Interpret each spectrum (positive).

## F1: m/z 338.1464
m=102.0570 i=50
m=106.0395 i=99 "C5H4N3+"
m=108.0550 i=42 "C5H6N3+"
m=124.0498 i=44 "C5H6N3O+"
m=136.0627 i=45 "C5H6N5+"
m=177.0409 i=999 "C7H5N4O2+ (loss of C7H15NO3)"
m=191.0575 i=42 "C8H7N4O2+ (loss of C6H13NO3)"
m=195.0513 i=182 "C7H7N4O3+ (loss of C7H13NO2)"
m=261.0671 i=50
m=338.1458 i=559 "C14H20N5O5+ precursor"
Which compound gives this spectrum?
C14H20N5O5+; most likely C14H19N5O5 as [M+H]+. No structure assigned. It comes off at 1.0 min.

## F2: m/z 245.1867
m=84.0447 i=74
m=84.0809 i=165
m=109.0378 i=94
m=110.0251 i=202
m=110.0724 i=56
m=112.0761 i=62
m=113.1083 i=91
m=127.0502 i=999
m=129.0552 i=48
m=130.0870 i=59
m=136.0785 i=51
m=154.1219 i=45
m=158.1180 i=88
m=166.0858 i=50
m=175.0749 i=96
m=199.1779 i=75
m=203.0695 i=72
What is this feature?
Low-mass fragments fit 113.1083 C6H13N2+, 84.0809 C5H10N+, 84.0447 C4H6NO+. It comes off at 1.5 min.

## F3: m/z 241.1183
m=84.0443 i=57 "C4H6NO+ (loss of C7H11NO3)"
m=109.0387 i=116 "C5H5N2O+ (loss of C6H12O3)"
m=110.0242 i=239 "C5H4NO2+ (loss of C6H13NO2)"
m=127.0504 i=999 "C5H7N2O2+ (loss of C6H10O2)"
m=129.1026 i=50 "C6H13N2O+ (loss of C5H4O3)"
m=167.0843 i=90
m=179.0809 i=50 "C9H11N2O2+ (loss of C2H6O2)"
Annotation?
C11H17N2O4+; most likely C11H16N2O4 as [M+H]+. No structure assigned. It comes off at 1.5 min.
Chance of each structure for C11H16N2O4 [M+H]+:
- 16% Cc1cn(C2CC(O)C(CO)C2)c(=O)[nH]c1=O
- 16% CCC1CC(O)C(n2cc(C)c(=O)[nH]c2=O)O1
- 9% CCC1OC(n2cc(C)c(=O)[nH]c2=O)CC1O
- 8% Cc1cn(C2CC(C)C(CO)O2)c(=O)[nH]c1=O
- 7% Cc1cn(C2CCCC(CO)O2)c(=O)[nH]c1=O
- 44% not listed

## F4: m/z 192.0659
m=118.0657 i=145 "C8H8N+ (loss of C2H2O3)"
m=119.0483 i=95 "C8H7O+ (loss of C2H3NO2)"
m=128.0488 i=45 "C9H6N+ (loss of CH2O2 + H2O)"
m=146.0607 i=999 "C9H8NO+ (loss of CH2O2)"
m=147.0633 i=150
Best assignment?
Tentatively 5-hydroxyindole-3-acetic acid, O=C(O)Cc1c[nH]c2ccc(O)cc12 (C10H9NO3, [M+H]+). Likely class: Indoles and derivatives. It comes off at 3.4 min.
Chance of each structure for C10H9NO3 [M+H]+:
- 64% 5-hydroxyindole-3-acetic acid, O=C(O)Cc1c[nH]c2ccc(O)cc12
- 36% not listed

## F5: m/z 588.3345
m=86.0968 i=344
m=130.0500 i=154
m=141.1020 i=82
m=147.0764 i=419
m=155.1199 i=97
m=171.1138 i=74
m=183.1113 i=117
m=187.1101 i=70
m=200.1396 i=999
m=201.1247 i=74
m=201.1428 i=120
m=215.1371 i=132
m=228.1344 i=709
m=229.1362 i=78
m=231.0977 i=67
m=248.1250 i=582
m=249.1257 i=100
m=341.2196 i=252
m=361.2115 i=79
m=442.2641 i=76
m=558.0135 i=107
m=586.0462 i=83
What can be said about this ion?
Low-mass fragments fit 130.0500 C5H8NO3+, 86.0968 C5H12N+. It comes off at 3.5 min.

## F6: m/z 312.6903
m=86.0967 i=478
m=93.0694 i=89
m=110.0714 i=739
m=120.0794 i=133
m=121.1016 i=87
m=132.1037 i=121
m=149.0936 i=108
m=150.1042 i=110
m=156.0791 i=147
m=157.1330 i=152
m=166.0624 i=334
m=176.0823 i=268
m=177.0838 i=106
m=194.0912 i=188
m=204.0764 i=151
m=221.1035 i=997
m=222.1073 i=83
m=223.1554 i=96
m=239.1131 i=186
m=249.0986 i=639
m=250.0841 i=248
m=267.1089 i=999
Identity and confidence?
Low-mass fragments fit 86.0967 C5H12N+. It comes off at 3.9 min.

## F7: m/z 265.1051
m=105.0703 i=85 "C8H9+ (loss of C4H9NaO5)"
m=119.0862 i=125 "C9H11+ (loss of C3H7NaO5)"
m=128.0632 i=76
m=133.1025 i=141 "C10H13+ (loss of C2H5NaO5)"
m=135.0820 i=114
m=143.0858 i=60 "C11H11+ (loss of CH7NaO5)"
m=147.0808 i=229 "C10H11O+ (loss of C2H7NaO4)"
m=148.0861 i=77
m=159.0810 i=64 "C11H11O+ (loss of CH7NaO4)"
m=161.0969 i=615 "C11H13O+ (loss of CH5NaO4)"
m=162.1023 i=95
m=163.1123 i=62 "C11H15O+ (loss of CH3NaO4)"
m=165.0922 i=159 "C10H13O2+ (loss of C2H5NaO3)"
m=169.1028 i=52
m=175.1099 i=138 "C10H16NaO+ (loss of C2H2O4)"
m=189.0912 i=163 "C12H13O2+ (loss of H5NaO3)"
m=205.0865 i=66 "C12H13O3+ (loss of H5NaO2)"
m=207.1011 i=999
m=208.1031 i=112
m=221.1174 i=128
m=247.0940 i=77 "C12H16NaO4+ (loss of H2O)"
m=249.1080 i=75
What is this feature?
Ion formula probably C12H18NaO5+. It comes off at 4.1 min.

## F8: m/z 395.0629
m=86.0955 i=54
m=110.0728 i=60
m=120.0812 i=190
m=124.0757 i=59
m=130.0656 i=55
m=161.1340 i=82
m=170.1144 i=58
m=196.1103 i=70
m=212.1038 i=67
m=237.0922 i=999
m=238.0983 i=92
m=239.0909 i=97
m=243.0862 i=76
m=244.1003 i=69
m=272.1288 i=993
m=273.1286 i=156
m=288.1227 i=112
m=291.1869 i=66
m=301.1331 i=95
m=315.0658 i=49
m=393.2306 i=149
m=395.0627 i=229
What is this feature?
Low-mass fragments fit 161.1340 C12H17+, 130.0656 C9H8N+, 120.0812 C8H10N+, 86.0955 C5H12N+. It comes off at 4.2 min.

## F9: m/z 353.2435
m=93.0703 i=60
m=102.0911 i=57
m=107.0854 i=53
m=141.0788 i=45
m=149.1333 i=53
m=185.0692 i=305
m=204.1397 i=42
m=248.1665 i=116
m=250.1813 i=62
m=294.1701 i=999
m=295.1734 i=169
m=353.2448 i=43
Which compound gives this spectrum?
Losses from the precursor: C3H9N to 294.1701. Low-mass fragments fit 149.1333 C11H17+, 107.0854 C8H11+, 93.0703 C7H9+. It comes off at 4.7 min.

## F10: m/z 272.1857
m=81.0704 i=83 "C6H9+ (loss of C8H17NO4)"
m=93.0713 i=67
m=95.0865 i=87 "C7H11+ (loss of C7H15NO4)"
m=107.0872 i=49
m=114.0555 i=118 "C5H8NO2+ (loss of C9H18O2)"
m=128.0701 i=111 "C6H10NO2+ (loss of C8H16O2)"
m=166.1592 i=310 "C11H20N+ (loss of C3H6O4)"
m=212.1647 i=999 "C12H22NO2+ (loss of C2H4O2)"
m=213.1695 i=147
m=272.1888 i=50 "C14H26NO4+ precursor"
Best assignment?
[M+H]+ of C14H25NO4; a weak lead is CCCCCC=CCCCNC(CC(=O)O)C(=O)O or something close to it. Likely class: Carboxylic acids and derivatives. It comes off at 4.7 min.
Chance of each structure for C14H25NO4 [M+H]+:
- 25% CCCCCC=CCCCNC(CC(=O)O)C(=O)O
- 75% not listed

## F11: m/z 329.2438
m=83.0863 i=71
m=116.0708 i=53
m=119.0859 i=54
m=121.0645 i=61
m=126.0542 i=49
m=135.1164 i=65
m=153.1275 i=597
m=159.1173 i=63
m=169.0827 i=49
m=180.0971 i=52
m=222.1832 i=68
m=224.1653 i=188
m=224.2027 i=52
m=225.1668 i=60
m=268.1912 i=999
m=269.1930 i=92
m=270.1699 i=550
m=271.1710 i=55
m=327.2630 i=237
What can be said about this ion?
Candidate ion formulas, none certain: C17H33N2O4+ 0.79. The first would be C17H32N2O4 as [M+H]+. Under C17H33N2O4+: peaks explained: 270.1699 C14H24NO4+, 268.1912 C15H26NO3+, 224.2027 C14H26NO+, 224.1653 C13H22NO2+, 159.1173 C12H15+, 153.1275 C10H17O+, 135.1164 C10H15+, 126.0542 C6H8NO2+, 121.0645 C8H9O+, 119.0859 C9H11+, 116.0708 C5H10NO2+, 83.0863 C6H11+. Losses from the precursor: C3H9N to 270.1699. It comes off at 4.7 min.

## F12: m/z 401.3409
m=95.0850 i=222 "C7H11+"
m=107.0858 i=472 "C8H11+"
m=109.1023 i=256 "C8H13+"
m=119.0841 i=261
m=121.1013 i=295 "C9H13+"
m=133.1013 i=518 "C10H13+"
m=145.1011 i=474 "C11H13+"
m=147.1167 i=702 "C11H15+"
m=159.1173 i=688 "C12H15+"
m=161.1330 i=499 "C12H17+"
m=173.1329 i=475 "C13H17+"
m=187.1479 i=257 "C14H19+"
m=199.1479 i=251 "C15H19+"
m=213.1651 i=451 "C16H21+ (loss of C11H24O2)"
m=255.2086 i=229
m=275.2373 i=506 "C19H31O+ (loss of C8H14O)"
m=289.2523 i=574 "C20H33O+ (loss of C7H12O)"
m=383.3316 i=683 "C27H43O+ (loss of H2O)"
m=384.3360 i=243
m=398.2422 i=291
m=399.2461 i=999
m=401.3405 i=477 "C27H45O2+ precursor"
What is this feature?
The ion is C27H45O2+. Likely class: Steroids and steroid derivatives. It comes off at 6.0 min.

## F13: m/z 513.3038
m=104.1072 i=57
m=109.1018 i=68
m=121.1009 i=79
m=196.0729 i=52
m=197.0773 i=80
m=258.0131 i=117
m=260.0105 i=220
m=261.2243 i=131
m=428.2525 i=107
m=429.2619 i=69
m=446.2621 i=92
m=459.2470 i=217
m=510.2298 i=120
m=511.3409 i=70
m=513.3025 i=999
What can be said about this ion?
Low-mass fragments fit 109.1018 C8H13+, 104.1072 C5H14NO+. It comes off at 6.4 min.

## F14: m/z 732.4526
m=137.1340 i=47
m=154.0847 i=50
m=179.1791 i=126 "C13H23+"
m=197.1918 i=75 "C13H25O+"
m=207.2129 i=49
m=217.1946 i=113 "C16H25+"
m=235.2070 i=258 "C16H27O+"
m=253.2166 i=55 "C16H29O2+"
m=304.2627 i=70 "C20H34NO+"
m=322.2751 i=74 "C20H36NO2+"
m=330.1914 i=999 "C16H28NO6+"
m=331.1947 i=163
m=332.2607 i=88 "C21H34NO2+"
m=464.3362 i=74 "C27H46NO5+"
m=564.3909 i=916 "C32H54NO7+ (loss of C5H12O6)"
m=565.3953 i=337
m=566.3945 i=88
m=582.3995 i=976 "C32H56NO8+ (loss of C5H10O5)"
m=583.4042 i=366
m=584.4089 i=85
m=600.4091 i=330 "C32H58NO9+ (loss of C5H8O4)"
m=601.4125 i=185
What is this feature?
C37H66NO13+; most likely C37H65NO13 as [M+H]+. No structure assigned. It comes off at 6.7 min.

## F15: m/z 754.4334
m=408.2098 i=12
m=408.2737 i=20
m=522.3411 i=30
m=523.3374 i=19
m=540.3056 i=26 "C24H46NO12+"
m=541.3201 i=26 "C25H49O12+"
m=622.3903 i=91
m=623.3928 i=35
m=654.3853 i=254
m=655.3900 i=82
m=754.4351 i=999 "C37H65NNaO13+ precursor"
Which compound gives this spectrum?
C37H65NNaO13+; most likely C37H65NO13 as [M+Na]+. No structure assigned. This ion alone may not settle the call. It comes off at 6.7 min.

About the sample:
Organism: Kyphosus
Acquired on: maXis
Study design: Untargeted LC-MS/MS of digesta from gut subsections of Kyphosus fish (stomach, midgut, hindgut, pyloric caeca) to describe how gut metabolomes change along the gastrointestinal tract. The design is observational, with five fish sampled at several gut positions, paired with 16S microbiota profiling.
Gut section: midgut 4
Extract: 50% MeOH/H2O
Method: polar C18, ESI positive, DDA, maXis HD
Material: gut digesta
Title: Fishgut Samples from Kona June 2019
Tags: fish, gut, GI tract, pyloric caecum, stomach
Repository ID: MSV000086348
